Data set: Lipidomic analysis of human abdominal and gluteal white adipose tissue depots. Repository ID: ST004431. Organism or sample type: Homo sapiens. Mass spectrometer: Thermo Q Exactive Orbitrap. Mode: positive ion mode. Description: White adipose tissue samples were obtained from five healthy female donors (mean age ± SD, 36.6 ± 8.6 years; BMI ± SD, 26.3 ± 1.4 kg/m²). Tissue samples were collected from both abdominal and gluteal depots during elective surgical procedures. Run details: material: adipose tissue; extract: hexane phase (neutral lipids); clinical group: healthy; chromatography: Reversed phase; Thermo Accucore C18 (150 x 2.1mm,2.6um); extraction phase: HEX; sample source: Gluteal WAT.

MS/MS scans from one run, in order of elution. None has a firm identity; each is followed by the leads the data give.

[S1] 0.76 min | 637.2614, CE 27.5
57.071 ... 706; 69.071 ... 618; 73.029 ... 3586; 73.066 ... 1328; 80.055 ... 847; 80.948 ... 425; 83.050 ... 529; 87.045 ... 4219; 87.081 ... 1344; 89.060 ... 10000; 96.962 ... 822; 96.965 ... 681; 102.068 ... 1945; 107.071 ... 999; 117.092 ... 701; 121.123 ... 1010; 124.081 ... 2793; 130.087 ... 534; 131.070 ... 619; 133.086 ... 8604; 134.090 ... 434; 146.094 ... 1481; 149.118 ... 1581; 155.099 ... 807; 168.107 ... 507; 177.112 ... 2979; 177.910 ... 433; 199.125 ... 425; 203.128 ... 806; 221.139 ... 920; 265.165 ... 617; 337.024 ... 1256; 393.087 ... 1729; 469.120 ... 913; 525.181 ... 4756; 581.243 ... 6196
Fragments with one fitting formula: 130.087 C6H12NO2+, 117.092 C6H13O2+, 107.071 C4H11O3+, 89.060 C4H9O2+, 87.081 C5H11O+, 87.045 C4H7O2+, 83.050 C5H7O+, 73.066 C4H9O+, 73.029 C3H5O2+, 69.071 C5H9+. Possible markers: 89.060 (polyethylene glycol unit). The spectrum may be mixed.

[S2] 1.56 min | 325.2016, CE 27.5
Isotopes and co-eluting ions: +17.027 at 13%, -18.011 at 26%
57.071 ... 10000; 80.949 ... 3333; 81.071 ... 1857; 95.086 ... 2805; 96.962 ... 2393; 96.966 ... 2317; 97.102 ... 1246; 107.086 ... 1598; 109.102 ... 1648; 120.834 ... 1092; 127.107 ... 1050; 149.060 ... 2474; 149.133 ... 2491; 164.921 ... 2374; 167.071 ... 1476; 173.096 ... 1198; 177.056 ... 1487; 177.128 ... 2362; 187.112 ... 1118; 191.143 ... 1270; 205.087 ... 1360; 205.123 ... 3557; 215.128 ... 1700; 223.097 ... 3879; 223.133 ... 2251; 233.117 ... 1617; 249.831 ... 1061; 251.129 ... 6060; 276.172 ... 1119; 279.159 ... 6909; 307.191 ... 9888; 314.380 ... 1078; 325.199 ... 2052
Ion C18H29O5+, likely [M+H]+ of C18H28O5; structure open. (p = 0.89).
Peak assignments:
- 57.071 C4H9+
- 81.071 C6H9+
- 95.086 C7H11+
- 97.102 C7H13+
- 107.086 C8H11+
- 109.102 C8H13+
- 149.060 C9H9O2+
- 167.071 C9H11O3+
- 173.096 C12H13O+
- 177.056 C10H9O3+
- 177.128 C12H17O+
- 205.123 C13H17O2+
- 215.128 C11H19O4+
- 223.097 C12H15O4+
- 223.133 C13H19O3+
- 251.129 C14H19O4+ loss of C4H10O
- 276.172 C17H24O3+•
- 307.191 C18H27O4+ loss of H2O
- 325.199 C18H29O5+ precursor

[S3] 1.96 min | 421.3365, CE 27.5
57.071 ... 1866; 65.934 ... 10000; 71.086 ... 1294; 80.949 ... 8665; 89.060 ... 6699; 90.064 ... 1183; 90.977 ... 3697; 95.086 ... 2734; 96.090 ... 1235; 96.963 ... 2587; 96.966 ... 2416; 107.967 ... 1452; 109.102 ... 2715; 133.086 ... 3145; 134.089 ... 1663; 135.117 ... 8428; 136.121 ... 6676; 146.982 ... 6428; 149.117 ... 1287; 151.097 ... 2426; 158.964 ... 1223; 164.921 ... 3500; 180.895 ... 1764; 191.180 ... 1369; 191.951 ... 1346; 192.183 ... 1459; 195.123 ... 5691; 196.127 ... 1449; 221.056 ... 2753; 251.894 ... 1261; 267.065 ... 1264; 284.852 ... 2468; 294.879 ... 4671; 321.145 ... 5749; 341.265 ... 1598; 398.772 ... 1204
Composition C22H46NO6+; not identified further. What was isolated is the M+1 isotope of that ion. The spectrum may be mixed.

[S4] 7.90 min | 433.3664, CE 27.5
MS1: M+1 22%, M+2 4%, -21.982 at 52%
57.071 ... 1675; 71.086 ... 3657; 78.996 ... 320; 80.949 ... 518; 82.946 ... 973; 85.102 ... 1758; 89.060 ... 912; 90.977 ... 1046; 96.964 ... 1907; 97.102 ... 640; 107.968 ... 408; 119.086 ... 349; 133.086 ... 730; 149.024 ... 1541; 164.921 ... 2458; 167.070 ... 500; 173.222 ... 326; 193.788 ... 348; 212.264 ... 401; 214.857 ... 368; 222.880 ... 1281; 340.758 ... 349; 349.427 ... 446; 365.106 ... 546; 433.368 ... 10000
Fragments with one fitting formula: 133.086 C6H13O3+, 119.086 C9H11+, 97.102 C7H13+, 89.060 C4H9O2+, 85.102 C6H13+, 71.086 C5H11+, 57.071 C4H9+. Possible markers: 133.086 (polyethylene glycol unit), 89.060 (polyethylene glycol unit).

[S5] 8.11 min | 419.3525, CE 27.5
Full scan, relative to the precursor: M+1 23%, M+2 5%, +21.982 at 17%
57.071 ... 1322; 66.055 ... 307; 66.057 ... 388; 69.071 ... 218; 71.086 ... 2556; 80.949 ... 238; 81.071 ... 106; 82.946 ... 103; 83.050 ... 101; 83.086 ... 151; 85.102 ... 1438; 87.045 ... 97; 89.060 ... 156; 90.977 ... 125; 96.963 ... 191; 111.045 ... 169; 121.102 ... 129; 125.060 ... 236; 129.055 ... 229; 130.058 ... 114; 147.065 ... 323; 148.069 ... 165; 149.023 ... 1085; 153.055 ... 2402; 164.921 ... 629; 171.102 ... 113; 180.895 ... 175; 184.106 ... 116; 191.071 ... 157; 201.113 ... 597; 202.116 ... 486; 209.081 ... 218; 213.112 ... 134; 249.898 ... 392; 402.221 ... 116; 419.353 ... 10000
Tentative composition C27H47O3+. (p = 0.82).
Peak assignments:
- 57.071 C4H9+
- 69.071 C5H9+
- 71.086 C5H11+
- 81.071 C6H9+
- 83.086 C6H11+
- 85.102 C6H13+
- 111.045 C6H7O2+
- 125.060 C7H9O2+
- 129.055 C6H9O3+
- 153.055 C8H9O3+
- 171.102 C9H15O3+
- 419.353 C27H47O3+ precursor

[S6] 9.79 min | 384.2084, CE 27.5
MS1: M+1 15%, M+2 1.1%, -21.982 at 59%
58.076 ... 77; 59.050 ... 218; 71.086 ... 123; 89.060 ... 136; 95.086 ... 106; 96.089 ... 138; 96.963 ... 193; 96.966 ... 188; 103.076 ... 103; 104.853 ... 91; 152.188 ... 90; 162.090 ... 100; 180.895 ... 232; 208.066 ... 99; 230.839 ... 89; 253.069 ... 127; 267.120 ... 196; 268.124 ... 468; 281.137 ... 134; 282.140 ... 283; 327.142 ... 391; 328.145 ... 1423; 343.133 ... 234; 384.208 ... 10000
Composition C18H32NaO7+; not identified further. What was isolated is the M+1 isotope of that ion.

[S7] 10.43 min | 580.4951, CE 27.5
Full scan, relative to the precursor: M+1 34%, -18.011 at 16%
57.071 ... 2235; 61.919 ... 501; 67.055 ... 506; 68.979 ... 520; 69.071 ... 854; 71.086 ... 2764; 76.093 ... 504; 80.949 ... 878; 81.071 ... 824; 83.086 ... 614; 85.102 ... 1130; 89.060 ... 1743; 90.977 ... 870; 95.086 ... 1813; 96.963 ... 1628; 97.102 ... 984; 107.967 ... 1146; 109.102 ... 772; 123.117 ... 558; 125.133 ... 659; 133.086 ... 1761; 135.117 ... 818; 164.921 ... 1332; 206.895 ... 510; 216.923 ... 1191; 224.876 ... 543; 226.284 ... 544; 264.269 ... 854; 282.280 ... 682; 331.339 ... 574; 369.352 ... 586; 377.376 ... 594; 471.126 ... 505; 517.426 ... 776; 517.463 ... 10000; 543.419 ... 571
Tentative composition C35H66NO5+. (p = 0.60).
Peak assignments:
- 57.071 C4H9+
- 67.055 C5H7+
- 69.071 C5H9+
- 71.086 C5H11+
- 81.071 C6H9+
- 83.086 C6H11+
- 85.102 C6H13+
- 95.086 C7H11+
- 97.102 C7H13+
- 109.102 C8H13+
- 125.133 C9H17+
- 264.269 C18H34N+
- 282.280 C18H36NO+
- 331.339 C24H43+
- 517.426 C33H57O4+ loss of C2H9NO
- 517.463 C34H61O3+ loss of CH5NO2

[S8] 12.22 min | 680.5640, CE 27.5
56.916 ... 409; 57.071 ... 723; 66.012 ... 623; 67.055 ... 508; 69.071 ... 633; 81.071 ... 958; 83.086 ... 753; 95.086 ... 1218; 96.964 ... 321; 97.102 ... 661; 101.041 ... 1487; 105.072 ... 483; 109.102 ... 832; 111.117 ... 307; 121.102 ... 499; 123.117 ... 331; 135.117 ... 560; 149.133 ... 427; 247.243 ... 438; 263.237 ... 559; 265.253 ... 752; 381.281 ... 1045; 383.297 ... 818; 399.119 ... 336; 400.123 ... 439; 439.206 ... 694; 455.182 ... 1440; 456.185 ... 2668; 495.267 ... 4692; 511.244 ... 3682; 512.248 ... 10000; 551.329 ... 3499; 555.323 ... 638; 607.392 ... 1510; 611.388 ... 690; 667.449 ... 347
Fragments with one fitting formula: 109.102 C8H13+, 97.102 C7H13+, 95.086 C7H11+, 83.086 C6H11+, 81.071 C6H9+, 69.071 C5H9+, 67.055 C5H7+, 57.071 C4H9+. The spectrum may be mixed.

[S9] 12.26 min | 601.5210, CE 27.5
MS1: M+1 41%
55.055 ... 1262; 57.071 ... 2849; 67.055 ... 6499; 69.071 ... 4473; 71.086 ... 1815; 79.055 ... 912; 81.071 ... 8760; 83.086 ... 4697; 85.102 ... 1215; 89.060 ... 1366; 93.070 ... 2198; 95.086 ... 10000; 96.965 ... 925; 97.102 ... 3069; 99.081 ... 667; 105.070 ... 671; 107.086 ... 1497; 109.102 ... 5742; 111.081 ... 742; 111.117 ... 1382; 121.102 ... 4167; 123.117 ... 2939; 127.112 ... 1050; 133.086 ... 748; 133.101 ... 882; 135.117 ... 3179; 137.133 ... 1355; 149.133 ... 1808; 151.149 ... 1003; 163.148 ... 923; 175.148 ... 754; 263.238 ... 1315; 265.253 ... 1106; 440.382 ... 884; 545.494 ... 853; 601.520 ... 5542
Ion C39H69O4+, likely [M+H-H2O]+ of C39H70O5; structure open. Class: Glycerolipids. (p = 0.89).
Peak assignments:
- 55.055 C4H7+
- 57.071 C4H9+
- 67.055 C5H7+
- 69.071 C5H9+
- 71.086 C5H11+
- 79.055 C6H7+
- 81.071 C6H9+
- 83.086 C6H11+
- 85.102 C6H13+
- 93.070 C7H9+
- 95.086 C7H11+
- 97.102 C7H13+
- 99.081 C6H11O+
- 105.070 C8H9+
- 107.086 C8H11+
- 109.102 C8H13+
- 111.081 C7H11O+
- 111.117 C8H15+
- 127.112 C8H15O+
- 133.101 C10H13+
- 137.133 C10H17+
- 151.149 C11H19+
- 163.148 C12H19+
- 175.148 C13H19+
- 263.238 C18H31O+
- 265.253 C18H33O+
- 545.494 C36H65O3+ loss of C3H4O
- 601.520 C39H69O4+ precursor

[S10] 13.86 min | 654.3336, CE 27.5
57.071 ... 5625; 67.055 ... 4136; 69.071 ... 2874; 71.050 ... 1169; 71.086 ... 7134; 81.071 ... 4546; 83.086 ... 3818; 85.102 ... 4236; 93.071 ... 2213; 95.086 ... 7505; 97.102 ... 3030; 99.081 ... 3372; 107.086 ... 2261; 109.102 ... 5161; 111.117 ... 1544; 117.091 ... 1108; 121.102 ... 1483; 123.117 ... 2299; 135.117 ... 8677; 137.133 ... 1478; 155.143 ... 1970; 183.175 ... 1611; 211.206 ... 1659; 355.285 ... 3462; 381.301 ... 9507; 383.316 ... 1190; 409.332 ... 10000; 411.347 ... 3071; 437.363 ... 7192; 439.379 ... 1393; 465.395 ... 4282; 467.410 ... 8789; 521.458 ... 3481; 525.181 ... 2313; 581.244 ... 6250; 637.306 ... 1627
Tentative composition C33H54NO8P2+. This spectrum alone may not be enough to confirm it. (p = 0.60) The spectrum may be mixed.
Peak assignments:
- 57.071 C4H9+
- 67.055 C5H7+
- 69.071 C5H9+
- 71.050 C4H7O+
- 71.086 C5H11+
- 81.071 C6H9+
- 83.086 C6H11+
- 85.102 C6H13+
- 93.071 C7H9+
- 95.086 C7H11+
- 97.102 C7H13+
- 99.081 C6H11O+
- 107.086 C8H11+
- 109.102 C8H13+
- 111.117 C8H15+
- 117.091 C6H13O2+
- 137.133 C10H17+
- 155.143 C10H19O+
- 183.175 C12H23O+
- 211.206 C14H27O+
- 355.285 C21H39O4+
- 381.301 C23H41O4+
- 409.332 C25H45O4+
- 411.347 C25H47O4+
- 437.363 C27H49O4+
- 525.181 C25H35O8P2+
- 581.244 C29H43O8P2+ loss of C4H11N
Candidates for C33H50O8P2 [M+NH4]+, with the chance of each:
- CC(C)(C)c1ccc(OP2(=O)OCC3(CO2)COP(=O)(Oc2ccc(C(C)(C)C)cc2C(C)(C)C)OC3)c(C(C)(C)C)c1 30%
- something else 70%

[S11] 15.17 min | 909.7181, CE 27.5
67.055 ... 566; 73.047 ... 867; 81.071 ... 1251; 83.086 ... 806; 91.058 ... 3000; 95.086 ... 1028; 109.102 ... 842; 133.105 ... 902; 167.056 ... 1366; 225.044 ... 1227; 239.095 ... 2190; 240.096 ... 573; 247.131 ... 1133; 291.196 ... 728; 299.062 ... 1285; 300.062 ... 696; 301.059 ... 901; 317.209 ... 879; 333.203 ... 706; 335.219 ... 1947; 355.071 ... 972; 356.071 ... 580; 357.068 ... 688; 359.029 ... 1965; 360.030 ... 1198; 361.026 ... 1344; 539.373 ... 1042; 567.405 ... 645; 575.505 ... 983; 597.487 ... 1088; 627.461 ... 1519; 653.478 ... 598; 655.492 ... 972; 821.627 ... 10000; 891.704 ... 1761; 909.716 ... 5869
Fragments with one fitting formula: 109.102 C8H13+, 95.086 C7H11+, 83.086 C6H11+, 81.071 C6H9+, 67.055 C5H7+. The spectrum may be mixed.

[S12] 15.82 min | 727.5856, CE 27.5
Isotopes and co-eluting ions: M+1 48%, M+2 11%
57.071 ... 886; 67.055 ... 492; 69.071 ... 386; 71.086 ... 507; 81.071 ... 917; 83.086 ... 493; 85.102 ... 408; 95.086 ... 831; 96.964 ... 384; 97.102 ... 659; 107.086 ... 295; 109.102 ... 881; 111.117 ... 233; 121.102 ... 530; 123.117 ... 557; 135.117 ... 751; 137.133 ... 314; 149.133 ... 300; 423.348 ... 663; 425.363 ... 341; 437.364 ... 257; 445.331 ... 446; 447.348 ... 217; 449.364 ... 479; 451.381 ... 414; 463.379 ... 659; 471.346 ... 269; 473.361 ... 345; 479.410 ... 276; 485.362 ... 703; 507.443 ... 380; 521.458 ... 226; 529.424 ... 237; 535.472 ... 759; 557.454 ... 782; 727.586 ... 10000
Ion C44H80NaO6+, likely [M+Na]+ of C44H80O6; structure open. (p = 0.86).
Peak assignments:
- 57.071 C4H9+
- 67.055 C5H7+
- 69.071 C5H9+
- 71.086 C5H11+
- 81.071 C6H9+
- 83.086 C6H11+
- 85.102 C6H13+
- 95.086 C7H11+
- 97.102 C7H13+
- 107.086 C8H11+
- 109.102 C8H13+
- 111.117 C8H15+
- 137.133 C10H17+
- 423.348 C26H47O4+
- 437.364 C27H49O4+
- 445.331 C26H46NaO4+
- 449.364 C28H49O4+
- 451.381 C28H51O4+
- 471.346 C28H48NaO4+
- 473.361 C28H50NaO4+
- 485.362 C29H50NaO4+
- 529.424 C32H58NaO4+
- 535.472 C32H64NaO4+
- 727.586 C44H80NaO6+ precursor

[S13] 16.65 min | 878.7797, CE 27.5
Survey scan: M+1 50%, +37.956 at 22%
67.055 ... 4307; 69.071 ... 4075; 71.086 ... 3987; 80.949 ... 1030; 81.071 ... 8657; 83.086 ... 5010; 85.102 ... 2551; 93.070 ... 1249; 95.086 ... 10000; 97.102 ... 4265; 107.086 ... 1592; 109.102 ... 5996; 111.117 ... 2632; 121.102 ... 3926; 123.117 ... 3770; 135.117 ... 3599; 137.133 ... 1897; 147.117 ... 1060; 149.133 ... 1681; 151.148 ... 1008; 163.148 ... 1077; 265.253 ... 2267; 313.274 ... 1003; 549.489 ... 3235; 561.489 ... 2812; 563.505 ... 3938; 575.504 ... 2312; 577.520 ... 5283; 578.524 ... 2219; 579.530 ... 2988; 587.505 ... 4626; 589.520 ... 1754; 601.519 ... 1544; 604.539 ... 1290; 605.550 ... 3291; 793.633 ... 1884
Tentative composition C54H104NO7+. (p = 0.69).
Peak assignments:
- 67.055 C5H7+
- 69.071 C5H9+
- 71.086 C5H11+
- 81.071 C6H9+
- 83.086 C6H11+
- 85.102 C6H13+
- 93.070 C7H9+
- 95.086 C7H11+
- 97.102 C7H13+
- 107.086 C8H11+
- 109.102 C8H13+
- 111.117 C8H15+
- 137.133 C10H17+
- 147.117 C11H15+
- 151.148 C11H19+
- 163.148 C12H19+
- 265.253 C18H33O+
- 549.489 C35H65O4+
- 561.489 C36H65O4+
- 563.505 C36H67O4+
- 589.520 C38H69O4+

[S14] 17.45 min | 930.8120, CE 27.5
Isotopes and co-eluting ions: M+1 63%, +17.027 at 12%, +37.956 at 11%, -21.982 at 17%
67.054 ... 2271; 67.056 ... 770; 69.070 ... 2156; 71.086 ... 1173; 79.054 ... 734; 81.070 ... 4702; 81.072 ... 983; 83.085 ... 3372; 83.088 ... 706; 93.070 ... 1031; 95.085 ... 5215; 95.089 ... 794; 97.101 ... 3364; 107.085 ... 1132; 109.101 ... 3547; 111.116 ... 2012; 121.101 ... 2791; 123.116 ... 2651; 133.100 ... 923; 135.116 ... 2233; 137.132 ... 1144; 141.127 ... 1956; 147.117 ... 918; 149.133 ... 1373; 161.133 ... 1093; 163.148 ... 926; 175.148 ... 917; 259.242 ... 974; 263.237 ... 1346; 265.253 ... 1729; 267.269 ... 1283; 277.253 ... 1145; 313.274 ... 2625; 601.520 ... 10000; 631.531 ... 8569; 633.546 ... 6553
Fragments with one fitting formula: 161.133 C12H17+, 147.117 C11H15+, 83.085 C6H11+, 81.070 C6H9+, 79.054 C6H7+, 71.086 C5H11+, 69.070 C5H9+, 67.054 C5H7+.

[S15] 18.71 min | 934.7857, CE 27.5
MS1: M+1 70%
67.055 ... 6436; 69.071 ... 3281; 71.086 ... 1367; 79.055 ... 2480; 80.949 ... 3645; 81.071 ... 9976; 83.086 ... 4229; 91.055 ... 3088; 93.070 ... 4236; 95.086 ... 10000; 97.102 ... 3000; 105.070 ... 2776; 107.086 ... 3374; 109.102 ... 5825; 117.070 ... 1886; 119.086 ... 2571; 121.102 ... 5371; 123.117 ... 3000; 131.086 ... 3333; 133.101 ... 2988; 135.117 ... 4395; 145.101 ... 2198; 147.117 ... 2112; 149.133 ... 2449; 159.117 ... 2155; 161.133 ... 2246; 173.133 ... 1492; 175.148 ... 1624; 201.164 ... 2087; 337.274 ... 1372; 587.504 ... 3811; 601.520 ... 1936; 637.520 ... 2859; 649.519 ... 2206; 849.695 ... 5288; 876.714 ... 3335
Tentative composition C60H104NO6+. (p = 0.89).
Peak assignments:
- 67.055 C5H7+
- 69.071 C5H9+
- 71.086 C5H11+
- 79.055 C6H7+
- 81.071 C6H9+
- 83.086 C6H11+
- 91.055 C7H7+
- 93.070 C7H9+
- 95.086 C7H11+
- 97.102 C7H13+
- 105.070 C8H9+
- 107.086 C8H11+
- 109.102 C8H13+
- 117.070 C9H9+
- 119.086 C9H11+
- 131.086 C10H11+
- 133.101 C10H13+
- 145.101 C11H13+
- 147.117 C11H15+
- 159.117 C12H15+
- 161.133 C12H17+
- 173.133 C13H17+
- 175.148 C13H19+
- 201.164 C15H21+
- 587.504 C38H67O4+
- 876.714 C56H94NO6+ loss of C4H10

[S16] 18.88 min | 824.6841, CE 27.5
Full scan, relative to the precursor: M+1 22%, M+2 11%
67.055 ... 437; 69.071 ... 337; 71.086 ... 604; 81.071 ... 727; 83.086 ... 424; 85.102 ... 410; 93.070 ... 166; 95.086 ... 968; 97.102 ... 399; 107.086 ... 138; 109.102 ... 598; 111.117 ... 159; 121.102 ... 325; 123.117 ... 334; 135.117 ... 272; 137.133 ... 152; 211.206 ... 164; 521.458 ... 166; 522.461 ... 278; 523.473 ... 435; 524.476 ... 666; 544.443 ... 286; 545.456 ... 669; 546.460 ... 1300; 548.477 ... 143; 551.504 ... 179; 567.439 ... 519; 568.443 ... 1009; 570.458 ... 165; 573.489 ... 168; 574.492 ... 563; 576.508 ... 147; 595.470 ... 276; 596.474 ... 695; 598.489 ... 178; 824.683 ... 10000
Composition C51H92NaO6+; not identified further. What was isolated is the M+1 isotope of that ion. (p = 0.92)
